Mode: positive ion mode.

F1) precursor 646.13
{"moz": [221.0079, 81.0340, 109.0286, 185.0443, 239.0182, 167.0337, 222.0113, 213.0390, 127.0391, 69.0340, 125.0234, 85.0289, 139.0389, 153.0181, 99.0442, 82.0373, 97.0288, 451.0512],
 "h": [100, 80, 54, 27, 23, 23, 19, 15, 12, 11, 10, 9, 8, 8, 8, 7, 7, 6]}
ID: Best ion formula, uncertain: C26H29O19+. What was isolated is the M+1 isotope of that ion. Elutes at 0.9 min.

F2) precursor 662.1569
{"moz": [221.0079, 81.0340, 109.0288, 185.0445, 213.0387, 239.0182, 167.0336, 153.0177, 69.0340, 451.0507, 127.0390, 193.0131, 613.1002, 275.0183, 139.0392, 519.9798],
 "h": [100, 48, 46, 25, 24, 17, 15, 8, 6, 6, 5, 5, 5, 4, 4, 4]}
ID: By mass alone: 127.0390 C6H7O3+, 109.0288 C6H5O2+, 81.0340 C5H5O+, 69.0340 C4H5O+. Elutes at 1.0 min.

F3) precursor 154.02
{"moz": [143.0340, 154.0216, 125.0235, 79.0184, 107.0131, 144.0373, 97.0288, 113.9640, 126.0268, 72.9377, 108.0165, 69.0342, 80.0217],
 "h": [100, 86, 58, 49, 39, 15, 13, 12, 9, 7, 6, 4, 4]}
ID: By mass alone: 79.0184 C5H3O+. Elutes at 1.0 min.

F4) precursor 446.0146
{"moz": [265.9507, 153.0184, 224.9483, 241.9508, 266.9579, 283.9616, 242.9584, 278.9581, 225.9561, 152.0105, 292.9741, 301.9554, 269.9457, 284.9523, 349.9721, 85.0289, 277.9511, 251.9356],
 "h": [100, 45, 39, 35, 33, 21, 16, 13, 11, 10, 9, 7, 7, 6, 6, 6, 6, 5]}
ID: Reads as inorganic or metal-containing ion. Elutes at 1.0 min.

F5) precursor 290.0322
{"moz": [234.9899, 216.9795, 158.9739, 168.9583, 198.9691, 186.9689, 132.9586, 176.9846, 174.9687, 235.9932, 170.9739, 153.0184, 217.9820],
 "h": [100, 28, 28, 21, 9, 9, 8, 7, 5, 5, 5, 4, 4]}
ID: Reads as inorganic or metal-containing ion. Elutes at 1.0 min.

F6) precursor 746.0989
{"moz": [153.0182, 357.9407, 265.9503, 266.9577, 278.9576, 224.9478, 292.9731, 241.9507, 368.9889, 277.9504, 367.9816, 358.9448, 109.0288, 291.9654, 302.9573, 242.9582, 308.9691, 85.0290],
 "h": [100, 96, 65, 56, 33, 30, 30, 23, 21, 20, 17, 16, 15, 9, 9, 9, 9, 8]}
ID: By mass alone: 109.0288 C6H5O2+, 85.0290 C4H5O2+. Elutes at 1.0 min.

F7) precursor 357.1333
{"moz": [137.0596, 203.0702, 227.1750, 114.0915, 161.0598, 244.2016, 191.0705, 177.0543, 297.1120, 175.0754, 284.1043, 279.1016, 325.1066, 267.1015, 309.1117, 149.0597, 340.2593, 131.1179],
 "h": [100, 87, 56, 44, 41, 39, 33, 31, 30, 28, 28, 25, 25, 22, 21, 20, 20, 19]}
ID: By mass alone: 131.1179 C6H15N2O+, 114.0915 C6H12NO+. Elutes at 1.1 min.

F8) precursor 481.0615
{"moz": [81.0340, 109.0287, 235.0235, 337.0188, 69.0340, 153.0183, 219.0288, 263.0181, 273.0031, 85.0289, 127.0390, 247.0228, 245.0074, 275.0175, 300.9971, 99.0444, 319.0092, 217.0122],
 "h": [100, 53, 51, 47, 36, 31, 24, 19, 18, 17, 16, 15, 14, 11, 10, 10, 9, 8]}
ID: By mass alone: 127.0390 C6H7O3+, 109.0287 C6H5O2+, 99.0444 C5H7O2+, 85.0289 C4H5O2+, 81.0340 C5H5O+, 69.0340 C4H5O+. Elutes at 1.1 min.

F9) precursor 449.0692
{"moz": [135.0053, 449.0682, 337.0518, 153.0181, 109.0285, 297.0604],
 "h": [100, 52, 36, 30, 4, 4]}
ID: Unassigned. Elutes at 1.2 min.

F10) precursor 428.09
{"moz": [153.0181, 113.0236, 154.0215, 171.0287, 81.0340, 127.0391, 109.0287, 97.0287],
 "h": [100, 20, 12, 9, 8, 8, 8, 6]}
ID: By mass alone: 127.0391 C6H7O3+, 113.0236 C5H5O3+, 109.0287 C6H5O2+, 97.0287 C5H5O2+, 81.0340 C5H5O+. Elutes at 1.2 min.

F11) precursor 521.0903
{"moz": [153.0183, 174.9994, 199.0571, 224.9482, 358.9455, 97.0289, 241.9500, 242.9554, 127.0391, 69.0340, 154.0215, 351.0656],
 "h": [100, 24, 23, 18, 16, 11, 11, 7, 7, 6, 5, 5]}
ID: By mass alone: 127.0391 C6H7O3+, 97.0289 C5H5O2+, 69.0340 C4H5O+. Elutes at 1.2 min.

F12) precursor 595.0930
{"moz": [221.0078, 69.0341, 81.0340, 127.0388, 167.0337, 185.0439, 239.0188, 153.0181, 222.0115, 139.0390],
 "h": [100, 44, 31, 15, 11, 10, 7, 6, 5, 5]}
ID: By mass alone: 81.0340 C5H5O+, 69.0341 C4H5O+. Elutes at 1.3 min.

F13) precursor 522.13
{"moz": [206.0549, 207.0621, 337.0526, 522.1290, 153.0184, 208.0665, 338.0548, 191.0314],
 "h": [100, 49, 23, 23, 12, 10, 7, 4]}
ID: [M+Na]+ of C22H26O13; a weak lead is COc1cc(OC)c(OC2OC(COC(=O)c3cc(O)c(O)c(O)c3)C(O)C(O)C2O)c(OC)c1 or something close to it. Likely class: Organooxygen compounds. What was isolated is the M+1 isotope of that ion. Elutes at 1.3 min.

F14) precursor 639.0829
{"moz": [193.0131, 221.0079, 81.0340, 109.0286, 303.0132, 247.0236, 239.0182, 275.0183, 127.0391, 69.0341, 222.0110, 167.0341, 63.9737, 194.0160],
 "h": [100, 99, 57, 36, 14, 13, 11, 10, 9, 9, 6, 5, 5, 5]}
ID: By mass alone: 127.0391 C6H7O3+, 109.0286 C6H5O2+, 81.0340 C5H5O+, 69.0341 C4H5O+. Elutes at 1.3 min.

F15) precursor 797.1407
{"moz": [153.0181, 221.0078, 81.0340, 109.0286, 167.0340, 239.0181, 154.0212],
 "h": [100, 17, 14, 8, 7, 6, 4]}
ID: By mass alone: 109.0286 C6H5O2+, 81.0340 C5H5O+. Elutes at 1.4 min.

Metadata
Source: Euphorbiaceae
Acquired on: Q-Exactive Plus
Study design: Crude ethyl acetate extracts of many endemic New Caledonian Euphorbiaceae plant specimens were profiled by untargeted LC-MS/MS for biodiversity and natural product discovery. Each run is a different specimen extract.
Preparation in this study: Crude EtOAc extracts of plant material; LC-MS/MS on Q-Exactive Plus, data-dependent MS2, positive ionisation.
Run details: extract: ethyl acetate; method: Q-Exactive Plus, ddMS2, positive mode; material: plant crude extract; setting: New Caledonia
Title: New Caledonian Euphorbiaceae part2
MassIVE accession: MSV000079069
